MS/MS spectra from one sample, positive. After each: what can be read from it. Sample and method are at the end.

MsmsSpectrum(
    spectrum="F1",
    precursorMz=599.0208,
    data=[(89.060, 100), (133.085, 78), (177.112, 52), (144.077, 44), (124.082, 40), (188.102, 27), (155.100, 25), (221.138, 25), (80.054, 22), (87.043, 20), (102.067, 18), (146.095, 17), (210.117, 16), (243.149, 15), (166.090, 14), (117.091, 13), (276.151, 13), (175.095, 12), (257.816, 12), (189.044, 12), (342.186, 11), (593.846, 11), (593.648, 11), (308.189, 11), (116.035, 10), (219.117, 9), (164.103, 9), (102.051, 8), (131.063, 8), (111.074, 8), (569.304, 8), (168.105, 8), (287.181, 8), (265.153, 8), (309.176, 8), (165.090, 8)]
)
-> Fragments with one fitting formula: 116.035 C4H6NO3+, 89.060 C4H9O2+, 87.043 C4H7O2+. Possible markers: 89.060 (polyethylene glycol unit). Eluted at 257 s.

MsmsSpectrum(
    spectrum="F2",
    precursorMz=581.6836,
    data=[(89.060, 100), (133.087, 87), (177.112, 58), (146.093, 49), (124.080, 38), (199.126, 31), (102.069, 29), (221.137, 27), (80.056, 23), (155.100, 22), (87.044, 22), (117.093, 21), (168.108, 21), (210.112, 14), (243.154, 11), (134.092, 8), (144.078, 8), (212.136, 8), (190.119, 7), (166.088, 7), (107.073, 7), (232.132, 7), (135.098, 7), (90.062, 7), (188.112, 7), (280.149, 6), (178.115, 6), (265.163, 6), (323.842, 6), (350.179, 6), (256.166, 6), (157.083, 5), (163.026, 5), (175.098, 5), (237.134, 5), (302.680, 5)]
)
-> Fragments with one fitting formula: 89.060 C4H9O2+, 87.044 C4H7O2+. Possible markers: 89.060 (polyethylene glycol unit). Eluted at 257 s.

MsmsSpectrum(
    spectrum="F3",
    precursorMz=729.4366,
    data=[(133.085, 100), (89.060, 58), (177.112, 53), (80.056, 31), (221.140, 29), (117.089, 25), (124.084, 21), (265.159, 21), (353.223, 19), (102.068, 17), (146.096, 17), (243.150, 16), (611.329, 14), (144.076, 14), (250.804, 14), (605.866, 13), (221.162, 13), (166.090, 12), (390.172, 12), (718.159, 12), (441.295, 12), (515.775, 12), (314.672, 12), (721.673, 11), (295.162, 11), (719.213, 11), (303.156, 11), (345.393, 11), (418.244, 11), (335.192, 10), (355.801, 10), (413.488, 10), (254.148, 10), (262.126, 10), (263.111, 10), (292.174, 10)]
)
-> Fragments with one fitting formula: 144.076 C5H10N3O2+, 89.060 C4H9O2+. Possible markers: 89.060 (polyethylene glycol unit). Eluted at 258 s.

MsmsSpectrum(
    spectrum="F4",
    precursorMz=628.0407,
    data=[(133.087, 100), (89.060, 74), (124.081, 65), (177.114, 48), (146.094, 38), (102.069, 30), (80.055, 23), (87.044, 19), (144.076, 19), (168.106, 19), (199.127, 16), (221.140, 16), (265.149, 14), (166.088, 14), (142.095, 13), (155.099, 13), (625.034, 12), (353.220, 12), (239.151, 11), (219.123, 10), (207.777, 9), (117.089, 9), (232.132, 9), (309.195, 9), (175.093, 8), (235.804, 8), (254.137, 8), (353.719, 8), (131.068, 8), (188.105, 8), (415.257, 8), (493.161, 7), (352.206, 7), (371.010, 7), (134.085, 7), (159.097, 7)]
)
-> Fragments with one fitting formula: 166.088 C9H12NO2+, 144.076 C5H10N3O2+, 89.060 C4H9O2+, 87.044 C4H7O2+. Possible markers: 89.060 (polyethylene glycol unit). Eluted at 260 s.

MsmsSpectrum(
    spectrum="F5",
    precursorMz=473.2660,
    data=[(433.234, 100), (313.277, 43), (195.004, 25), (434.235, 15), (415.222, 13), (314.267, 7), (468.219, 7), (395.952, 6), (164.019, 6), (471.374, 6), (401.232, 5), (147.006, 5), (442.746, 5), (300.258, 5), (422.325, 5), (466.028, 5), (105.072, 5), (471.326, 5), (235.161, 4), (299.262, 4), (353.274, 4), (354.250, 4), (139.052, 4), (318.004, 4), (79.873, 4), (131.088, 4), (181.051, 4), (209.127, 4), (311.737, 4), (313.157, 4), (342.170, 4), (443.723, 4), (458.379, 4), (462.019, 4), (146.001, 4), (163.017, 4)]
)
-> Tentative composition C22H43NaO7P+. Another ion of the same compound would help confirm this. Eluted at 362 s.
Annotated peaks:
181.051 = C9H9O4+
195.004 = C3H9NaO6P+

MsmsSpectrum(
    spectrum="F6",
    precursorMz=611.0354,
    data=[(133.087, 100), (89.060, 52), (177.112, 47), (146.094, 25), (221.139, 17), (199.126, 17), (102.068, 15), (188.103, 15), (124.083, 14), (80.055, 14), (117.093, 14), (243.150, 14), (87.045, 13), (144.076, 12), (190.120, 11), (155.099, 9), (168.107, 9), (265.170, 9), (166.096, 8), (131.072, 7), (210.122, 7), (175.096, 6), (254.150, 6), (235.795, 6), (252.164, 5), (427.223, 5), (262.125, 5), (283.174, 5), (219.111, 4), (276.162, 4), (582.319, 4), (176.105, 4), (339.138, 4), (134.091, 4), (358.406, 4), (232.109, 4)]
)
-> Fragments with one fitting formula: 144.076 C5H10N3O2+, 89.060 C4H9O2+, 87.045 C4H7O2+. Possible markers: 89.060 (polyethylene glycol unit). Eluted at 259 s.

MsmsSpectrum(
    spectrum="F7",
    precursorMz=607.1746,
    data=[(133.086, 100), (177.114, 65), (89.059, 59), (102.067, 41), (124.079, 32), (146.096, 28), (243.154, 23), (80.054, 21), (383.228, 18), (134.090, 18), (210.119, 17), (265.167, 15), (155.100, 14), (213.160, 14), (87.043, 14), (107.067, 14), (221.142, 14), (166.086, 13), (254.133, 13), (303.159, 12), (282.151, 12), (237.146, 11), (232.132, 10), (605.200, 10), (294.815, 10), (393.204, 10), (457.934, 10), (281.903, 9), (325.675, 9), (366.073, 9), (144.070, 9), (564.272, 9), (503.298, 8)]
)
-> Fragments with one fitting formula: 89.059 C4H9O2+, 87.043 C4H7O2+. Possible markers: 89.059 (polyethylene glycol unit). Eluted at 252 s.

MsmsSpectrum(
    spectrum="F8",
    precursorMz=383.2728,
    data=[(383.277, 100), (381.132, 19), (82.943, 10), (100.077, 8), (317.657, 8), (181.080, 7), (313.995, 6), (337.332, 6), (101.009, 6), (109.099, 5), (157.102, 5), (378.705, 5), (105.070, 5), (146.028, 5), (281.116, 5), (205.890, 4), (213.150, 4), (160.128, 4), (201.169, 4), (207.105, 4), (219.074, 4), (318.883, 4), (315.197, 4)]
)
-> Fragments with one fitting formula: 157.102 C12H13+, 105.070 C8H9+. Eluted at 438 s.

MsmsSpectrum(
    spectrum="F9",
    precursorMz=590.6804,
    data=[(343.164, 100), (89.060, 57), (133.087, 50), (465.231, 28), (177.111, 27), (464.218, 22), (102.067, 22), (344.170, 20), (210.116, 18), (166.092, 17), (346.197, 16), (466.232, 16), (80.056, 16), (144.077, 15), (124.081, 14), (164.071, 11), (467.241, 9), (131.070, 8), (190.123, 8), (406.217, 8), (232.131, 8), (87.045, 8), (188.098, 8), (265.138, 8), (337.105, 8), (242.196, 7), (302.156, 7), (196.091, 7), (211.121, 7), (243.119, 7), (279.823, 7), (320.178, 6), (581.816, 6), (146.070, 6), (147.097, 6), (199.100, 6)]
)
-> Fragments with one fitting formula: 133.087 C6H13O3+, 89.060 C4H9O2+, 87.045 C4H7O2+. Possible markers: 133.087 (polyethylene glycol unit), 89.060 (polyethylene glycol unit). Eluted at 256 s.

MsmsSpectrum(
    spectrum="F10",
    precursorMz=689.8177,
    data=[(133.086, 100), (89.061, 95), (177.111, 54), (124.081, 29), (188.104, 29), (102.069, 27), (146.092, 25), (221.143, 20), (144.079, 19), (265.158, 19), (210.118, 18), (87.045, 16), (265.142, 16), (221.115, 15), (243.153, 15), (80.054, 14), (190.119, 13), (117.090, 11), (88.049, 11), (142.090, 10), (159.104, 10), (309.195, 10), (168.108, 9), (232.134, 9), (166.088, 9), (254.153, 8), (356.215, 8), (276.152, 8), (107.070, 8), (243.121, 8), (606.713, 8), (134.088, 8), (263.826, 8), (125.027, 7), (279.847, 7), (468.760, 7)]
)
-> Fragments with one fitting formula: 107.070 C4H11O3+, 89.061 C4H9O2+, 87.045 C4H7O2+. Possible markers: 89.061 (polyethylene glycol unit). Eluted at 256 s.

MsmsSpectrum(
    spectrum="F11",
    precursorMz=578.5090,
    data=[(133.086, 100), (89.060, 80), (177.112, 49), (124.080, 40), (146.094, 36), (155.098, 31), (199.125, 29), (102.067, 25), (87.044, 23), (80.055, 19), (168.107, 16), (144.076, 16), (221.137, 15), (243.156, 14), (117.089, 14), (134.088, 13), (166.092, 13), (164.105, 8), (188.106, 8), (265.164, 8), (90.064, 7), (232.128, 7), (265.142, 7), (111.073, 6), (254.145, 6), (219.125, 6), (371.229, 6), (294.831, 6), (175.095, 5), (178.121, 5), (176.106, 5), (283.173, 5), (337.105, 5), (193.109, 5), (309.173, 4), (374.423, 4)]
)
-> Fragments with one fitting formula: 89.060 C4H9O2+, 87.044 C4H7O2+. Possible markers: 89.060 (polyethylene glycol unit). Eluted at 257 s.

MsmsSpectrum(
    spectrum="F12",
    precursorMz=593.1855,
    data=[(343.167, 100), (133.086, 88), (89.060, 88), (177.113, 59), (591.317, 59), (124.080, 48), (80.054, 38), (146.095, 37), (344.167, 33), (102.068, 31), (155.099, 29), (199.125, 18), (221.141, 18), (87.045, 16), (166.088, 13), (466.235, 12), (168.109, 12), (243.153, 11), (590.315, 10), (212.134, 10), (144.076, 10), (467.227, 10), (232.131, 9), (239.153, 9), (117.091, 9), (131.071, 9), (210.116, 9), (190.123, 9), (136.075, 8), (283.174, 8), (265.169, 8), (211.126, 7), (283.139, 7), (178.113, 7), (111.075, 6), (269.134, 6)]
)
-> Fragments with one fitting formula: 144.076 C5H10N3O2+, 89.060 C4H9O2+, 87.045 C4H7O2+. Possible markers: 89.060 (polyethylene glycol unit). Eluted at 258 s.

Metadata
Organism or sample type: Homo sapiens
Acquired on: impact
Material: feces
Extract: ethanol-water (9:1)
Time: day 6
Clinical group: healthy
Method: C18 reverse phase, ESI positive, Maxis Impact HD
Study: Malawi Legume Study
Repository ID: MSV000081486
